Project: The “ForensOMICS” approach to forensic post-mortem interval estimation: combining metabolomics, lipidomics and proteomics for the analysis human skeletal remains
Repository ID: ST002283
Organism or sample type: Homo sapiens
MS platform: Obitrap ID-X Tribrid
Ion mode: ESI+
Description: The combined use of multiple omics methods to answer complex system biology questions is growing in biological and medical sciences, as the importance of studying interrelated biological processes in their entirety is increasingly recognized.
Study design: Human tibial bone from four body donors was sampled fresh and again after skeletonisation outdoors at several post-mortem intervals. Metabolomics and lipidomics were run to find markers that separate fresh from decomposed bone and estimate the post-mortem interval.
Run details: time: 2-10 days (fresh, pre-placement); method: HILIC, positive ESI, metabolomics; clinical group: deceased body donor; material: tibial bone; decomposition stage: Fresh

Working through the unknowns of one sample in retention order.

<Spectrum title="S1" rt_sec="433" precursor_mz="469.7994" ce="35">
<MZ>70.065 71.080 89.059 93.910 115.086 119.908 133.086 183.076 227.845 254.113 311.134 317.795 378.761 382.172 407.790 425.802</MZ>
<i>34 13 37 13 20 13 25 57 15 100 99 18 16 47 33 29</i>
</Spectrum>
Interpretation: Likely inorganic or metal-containing ion. A better scan would help confirm this. Confidence 0.78. The spectrum may be mixed.

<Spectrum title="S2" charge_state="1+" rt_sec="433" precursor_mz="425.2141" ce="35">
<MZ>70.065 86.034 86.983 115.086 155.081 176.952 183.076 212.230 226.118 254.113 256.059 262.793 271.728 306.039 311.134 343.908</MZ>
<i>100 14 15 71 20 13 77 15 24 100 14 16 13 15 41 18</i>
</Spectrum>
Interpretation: Likely formula C18H28N6O6 ([M+H]+, ion C18H29N6O6+). Confidence 0.76.
Peak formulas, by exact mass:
70.065 C4H8N+
115.086 C5H11N2O+
155.081 C7H11N2O2+
183.076 C8H11N2O3+
226.118 C10H16N3O3+ (C8H13N3O3 lost)
254.113 C11H16N3O4+ (C7H13N3O2 lost)
311.134 C13H19N4O5+ (C5H10N2O lost)

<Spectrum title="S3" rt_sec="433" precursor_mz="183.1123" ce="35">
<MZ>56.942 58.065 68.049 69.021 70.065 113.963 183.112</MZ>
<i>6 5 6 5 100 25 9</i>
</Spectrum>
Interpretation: Ion formula probably C9H15N2O2+. Confidence 0.80.
Peak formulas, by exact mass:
58.065 C3H8N+ (C6H7NO2 lost)
68.049 C4H6N+ (C5H9NO2 lost)
70.065 C4H8N+ (C5H7NO2 lost)
183.112 C9H15N2O2+ (precursor)

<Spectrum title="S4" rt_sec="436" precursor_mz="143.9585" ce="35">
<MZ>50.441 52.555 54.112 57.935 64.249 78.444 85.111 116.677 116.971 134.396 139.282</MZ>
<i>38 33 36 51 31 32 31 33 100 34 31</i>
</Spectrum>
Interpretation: Likely inorganic or metal-containing ion. A better scan would help confirm this. Confidence 0.78.

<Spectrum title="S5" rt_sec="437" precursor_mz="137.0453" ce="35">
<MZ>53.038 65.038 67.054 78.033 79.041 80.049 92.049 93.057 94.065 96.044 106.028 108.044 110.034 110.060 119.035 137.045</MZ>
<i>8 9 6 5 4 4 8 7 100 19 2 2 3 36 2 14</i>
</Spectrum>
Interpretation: Likely formula C5H4N4O ([M+H]+, ion C5H5N4O+). The spectrum may be mixed.

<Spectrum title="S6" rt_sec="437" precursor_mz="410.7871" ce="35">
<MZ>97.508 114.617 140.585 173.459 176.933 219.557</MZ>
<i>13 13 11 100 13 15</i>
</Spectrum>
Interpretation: Likely inorganic or metal-containing ion. A better scan would help confirm this. Confidence 0.78.

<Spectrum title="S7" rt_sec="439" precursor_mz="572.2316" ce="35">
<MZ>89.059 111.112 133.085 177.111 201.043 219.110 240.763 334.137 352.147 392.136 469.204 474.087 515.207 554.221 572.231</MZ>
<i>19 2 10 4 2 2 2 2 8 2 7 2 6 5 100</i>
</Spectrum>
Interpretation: Likely formula C25H35N5O9 ([M+Na]+, ion C25H35N5NaO9+). A better scan would help confirm this. Confidence 0.84. The spectrum may be mixed.
Peak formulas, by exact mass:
89.059 C4H9O2+
133.085 C6H13O3+
219.110 C10H16N2NaO2+
334.137 C14H21N3NaO5+
352.147 C14H23N3NaO6+
515.207 C23H32N4NaO8+ (C2H3NO lost)
554.221 C25H33N5NaO8+ (H2O lost)
572.231 C25H35N5NaO9+ (precursor)

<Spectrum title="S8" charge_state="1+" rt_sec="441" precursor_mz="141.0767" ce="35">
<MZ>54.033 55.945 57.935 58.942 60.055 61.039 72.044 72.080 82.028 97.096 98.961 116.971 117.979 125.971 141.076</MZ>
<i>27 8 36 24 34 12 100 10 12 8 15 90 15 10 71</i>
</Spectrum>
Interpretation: Ion formula probably C5H9N4O+.

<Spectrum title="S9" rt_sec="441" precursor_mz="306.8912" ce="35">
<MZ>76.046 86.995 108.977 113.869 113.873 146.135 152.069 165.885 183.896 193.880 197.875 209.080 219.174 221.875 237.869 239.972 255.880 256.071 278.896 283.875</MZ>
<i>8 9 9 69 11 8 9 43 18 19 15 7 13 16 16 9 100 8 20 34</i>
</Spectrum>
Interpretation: Likely inorganic or metal-containing ion. Confidence 0.80.

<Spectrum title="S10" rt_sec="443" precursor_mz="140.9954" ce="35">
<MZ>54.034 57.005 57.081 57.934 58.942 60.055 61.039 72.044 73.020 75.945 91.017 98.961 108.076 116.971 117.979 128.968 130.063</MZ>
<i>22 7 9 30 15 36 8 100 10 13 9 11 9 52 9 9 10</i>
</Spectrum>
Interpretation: Likely inorganic or metal-containing ion. A better scan would help confirm this. Confidence 0.78. The spectrum may be mixed.

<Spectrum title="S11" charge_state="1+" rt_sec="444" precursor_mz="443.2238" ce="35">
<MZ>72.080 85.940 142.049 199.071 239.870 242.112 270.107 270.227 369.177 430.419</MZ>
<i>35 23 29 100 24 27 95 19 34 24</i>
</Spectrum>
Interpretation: Ion formula probably C18H31N6O7+. This ion alone may not settle the call. Confidence 0.66.
Peak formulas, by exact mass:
72.080 C4H10N+
142.049 C6H8NO3+
242.112 C10H16N3O4+
270.107 C11H16N3O5+ (C7H15N3O2 lost)
270.227 C13H28N5O+ (C5H3NO6 lost)

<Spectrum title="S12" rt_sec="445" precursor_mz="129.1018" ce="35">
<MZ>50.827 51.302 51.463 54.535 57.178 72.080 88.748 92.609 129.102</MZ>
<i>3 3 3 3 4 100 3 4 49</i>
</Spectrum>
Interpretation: Likely formula C6H12N2O ([M+H]+, ion C6H13N2O+). A better scan would help confirm this. Confidence 0.92.
Chance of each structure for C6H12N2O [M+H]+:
2-amino-1-pyrrolidin-1-ylethanone, NCC(=O)N1CCCC1, p=29%
something else, p=71%
Peak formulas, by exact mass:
72.080 C4H10N+ (C2H3NO lost)
129.102 C6H13N2O+ (precursor)

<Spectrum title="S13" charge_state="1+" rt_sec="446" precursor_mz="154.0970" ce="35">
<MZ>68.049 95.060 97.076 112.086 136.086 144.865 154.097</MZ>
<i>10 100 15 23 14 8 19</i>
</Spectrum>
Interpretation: Likely N-Acetylhistamine, CC(=O)NCCc1c[nH]cn1 (C7H11N3O, [M+H]+). Confidence 0.86.
Chance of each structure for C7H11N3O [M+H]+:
N-Acetylhistamine, CC(=O)NCCc1c[nH]cn1, p=86%
something else, p=14%
Peak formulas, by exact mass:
68.049 C4H6N+ (C3H6N2O lost)
95.060 C5H7N2+ from *CCc1c[nH]cn1
97.076 C5H9N2+ from *CCc1c[nH]cn1
112.086 C5H10N3+ (C2H2O lost)
136.086 C7H10N3+ (H2O lost)
154.097 C7H12N3O+ (precursor)

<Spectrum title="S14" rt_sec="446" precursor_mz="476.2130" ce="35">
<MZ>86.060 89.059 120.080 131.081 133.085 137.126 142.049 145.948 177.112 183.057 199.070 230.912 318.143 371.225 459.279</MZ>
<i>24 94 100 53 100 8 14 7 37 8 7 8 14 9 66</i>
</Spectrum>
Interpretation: Ion formula probably C22H30N5O7+. Confidence 0.70. The spectrum may be mixed.
Peak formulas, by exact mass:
86.060 C4H8NO+
89.059 C4H9O2+
120.080 C8H10N+
131.081 C5H11N2O2+
133.085 C6H13O3+
142.049 C6H8NO3+
177.112 C8H17O4+
199.070 C8H11N2O4+
318.143 C16H20N3O4+ (C6H10N2O3 lost)

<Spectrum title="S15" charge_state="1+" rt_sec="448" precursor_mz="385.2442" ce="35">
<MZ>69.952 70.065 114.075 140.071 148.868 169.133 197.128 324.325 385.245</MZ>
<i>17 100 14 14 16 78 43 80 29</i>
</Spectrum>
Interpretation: Ion formula probably C18H33N4O5+. Confidence 0.66.
Peak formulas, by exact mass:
70.065 C4H8N+
169.133 C9H17N2O+
197.128 C10H17N2O2+ (C8H16N2O3 lost)
385.245 C18H33N4O5+ (precursor)

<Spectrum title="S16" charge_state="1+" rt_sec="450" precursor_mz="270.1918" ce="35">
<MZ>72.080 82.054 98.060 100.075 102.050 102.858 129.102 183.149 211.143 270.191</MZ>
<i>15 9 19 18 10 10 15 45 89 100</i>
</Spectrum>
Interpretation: Likely formula C12H23N5O2 ([M+H]+, ion C12H24N5O2+). Confidence 0.73.
Chance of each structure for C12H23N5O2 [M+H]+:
cyclo(L-Leu-Arg), CC(C)CC1NC(=O)C(CCCNC(=N)N)NC1=O, p=12%
CC(C)C1NC(=O)C(CCCNC(=N)N)N(C)C1=O (in silico), p=4%
something else, p=84%
Peak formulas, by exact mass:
72.080 C4H10N+ (C8H14N4O2 lost)
98.060 C5H8NO+ (C7H16N4O lost)
100.075 C5H10NO+ (C7H14N4O lost)
129.102 C6H13N2O+ (C6H11N3O lost)
183.149 C10H19N2O+ (C2H5N3O lost)
211.143 C11H19N2O2+ (CH5N3 lost)
270.191 C12H24N5O2+ (precursor)
